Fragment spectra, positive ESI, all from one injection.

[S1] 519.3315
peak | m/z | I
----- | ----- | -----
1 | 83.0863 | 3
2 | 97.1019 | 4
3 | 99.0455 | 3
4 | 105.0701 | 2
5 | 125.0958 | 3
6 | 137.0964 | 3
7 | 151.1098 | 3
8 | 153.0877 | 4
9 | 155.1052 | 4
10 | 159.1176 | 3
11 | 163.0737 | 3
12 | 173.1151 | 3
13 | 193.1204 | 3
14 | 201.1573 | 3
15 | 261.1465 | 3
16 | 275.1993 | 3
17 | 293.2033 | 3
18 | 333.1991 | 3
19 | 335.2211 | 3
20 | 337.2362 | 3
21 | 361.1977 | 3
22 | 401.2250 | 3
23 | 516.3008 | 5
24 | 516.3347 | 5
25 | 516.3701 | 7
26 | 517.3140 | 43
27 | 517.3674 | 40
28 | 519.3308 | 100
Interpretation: Best ion formula, uncertain: C30H47O7+. This spectrum alone may not be enough to confirm it. RT = 476 s

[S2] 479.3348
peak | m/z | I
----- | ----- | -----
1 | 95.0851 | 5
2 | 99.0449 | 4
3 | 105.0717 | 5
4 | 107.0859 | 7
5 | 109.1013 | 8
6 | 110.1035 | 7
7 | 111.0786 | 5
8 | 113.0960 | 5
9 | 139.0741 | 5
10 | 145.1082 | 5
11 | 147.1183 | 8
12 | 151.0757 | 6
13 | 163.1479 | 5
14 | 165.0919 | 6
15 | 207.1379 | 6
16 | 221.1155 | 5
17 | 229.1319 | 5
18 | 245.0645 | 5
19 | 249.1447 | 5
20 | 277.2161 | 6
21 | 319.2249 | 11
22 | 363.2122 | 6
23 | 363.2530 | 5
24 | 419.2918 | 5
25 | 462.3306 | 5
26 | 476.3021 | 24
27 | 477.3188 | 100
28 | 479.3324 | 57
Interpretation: Fragments with one fitting formula: 151.0757 C9H11O2+, 145.1082 C5H13N4O+, 109.1013 C8H13+, 107.0859 C8H11+, 95.0851 C7H11+. RT = 488 s

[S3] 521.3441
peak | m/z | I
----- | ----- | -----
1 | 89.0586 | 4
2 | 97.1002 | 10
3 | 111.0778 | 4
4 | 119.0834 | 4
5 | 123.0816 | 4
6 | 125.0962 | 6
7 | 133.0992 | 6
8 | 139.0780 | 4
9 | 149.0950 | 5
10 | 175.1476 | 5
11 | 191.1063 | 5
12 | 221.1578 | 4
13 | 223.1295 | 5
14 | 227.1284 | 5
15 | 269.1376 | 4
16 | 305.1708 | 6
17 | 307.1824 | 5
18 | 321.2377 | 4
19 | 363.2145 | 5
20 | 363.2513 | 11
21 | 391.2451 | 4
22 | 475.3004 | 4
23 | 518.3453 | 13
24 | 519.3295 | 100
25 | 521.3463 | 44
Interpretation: Fragments with one fitting formula: 125.0962 C8H13O+. Candidate ion formulas, none certain: C28H50NaO7+ (score 0.15, explains 69%). RT = 489 s

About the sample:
Organism or sample type: Homo sapiens
Instrument: maXis
Study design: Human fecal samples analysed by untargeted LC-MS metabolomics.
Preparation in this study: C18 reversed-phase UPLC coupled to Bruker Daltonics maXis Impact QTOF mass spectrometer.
This injection: method: C18 reversed-phase UPLC, Bruker maXis Impact QTOF; material: feces
Title: ONR - Human- QTOF
